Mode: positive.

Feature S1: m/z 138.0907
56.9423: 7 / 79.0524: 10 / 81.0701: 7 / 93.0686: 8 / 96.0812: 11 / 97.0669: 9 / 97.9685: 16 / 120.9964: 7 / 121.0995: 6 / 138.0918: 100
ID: Mass differences fit CH3NO to 93.0686. Fragments with one fitting formula: 96.0812 C6H10N+, 81.0701 C6H9+. Eluted at 10.4 min.

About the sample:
Organism listed for the study: Homo sapiens
MS platform: 6545 Q-TOF LC/MS
Study: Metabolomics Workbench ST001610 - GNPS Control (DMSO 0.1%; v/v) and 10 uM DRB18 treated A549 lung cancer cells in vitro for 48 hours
